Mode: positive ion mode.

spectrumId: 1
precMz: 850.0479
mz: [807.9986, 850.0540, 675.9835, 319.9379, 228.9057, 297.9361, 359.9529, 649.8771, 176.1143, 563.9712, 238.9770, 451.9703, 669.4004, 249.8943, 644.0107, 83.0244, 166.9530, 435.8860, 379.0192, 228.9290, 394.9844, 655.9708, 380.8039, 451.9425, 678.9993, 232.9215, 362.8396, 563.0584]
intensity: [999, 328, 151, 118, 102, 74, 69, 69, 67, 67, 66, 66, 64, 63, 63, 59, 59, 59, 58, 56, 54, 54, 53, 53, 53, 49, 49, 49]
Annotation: Neutral losses: C3H6 to 807.9986. Fragments with one fitting formula: 83.0244 C3H3N2O+. No confident formula. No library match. Retention time: 1.3 min.

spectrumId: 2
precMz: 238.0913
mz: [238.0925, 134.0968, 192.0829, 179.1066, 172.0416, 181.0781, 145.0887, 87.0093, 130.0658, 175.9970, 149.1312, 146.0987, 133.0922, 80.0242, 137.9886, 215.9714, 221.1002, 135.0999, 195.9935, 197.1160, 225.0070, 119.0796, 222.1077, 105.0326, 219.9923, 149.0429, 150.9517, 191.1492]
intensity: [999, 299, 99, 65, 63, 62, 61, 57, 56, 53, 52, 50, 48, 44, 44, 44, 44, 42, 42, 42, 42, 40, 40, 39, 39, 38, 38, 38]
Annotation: Composition C12H16NO2S+; not identified further. This scan alone may not settle the call. Retention time: 3.0 min.

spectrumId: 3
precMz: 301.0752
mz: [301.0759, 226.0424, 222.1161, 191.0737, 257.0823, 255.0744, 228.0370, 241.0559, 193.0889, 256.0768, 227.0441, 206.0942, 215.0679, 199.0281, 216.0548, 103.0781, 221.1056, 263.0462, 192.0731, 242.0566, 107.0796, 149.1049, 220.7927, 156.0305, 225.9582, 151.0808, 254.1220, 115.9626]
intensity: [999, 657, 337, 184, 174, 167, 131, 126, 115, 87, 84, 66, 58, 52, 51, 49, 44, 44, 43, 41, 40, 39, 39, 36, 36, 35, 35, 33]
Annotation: Neutral losses: C2H4O2 to 241.0559, C2H5NO2 to 226.0424. Best ion formula, uncertain: C16H14ClN2O2+. Retention time: 3.2 min.

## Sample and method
Source: Homo sapiens
Acquired on: maXis 4G
Preparation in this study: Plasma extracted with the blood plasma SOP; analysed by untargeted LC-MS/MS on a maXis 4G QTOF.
Clinical group: healthy
Material: blood plasma
Data set: Nobel twin study blood plasma
Tags: blood, serum, twins, NAFLD, Cirrhosis
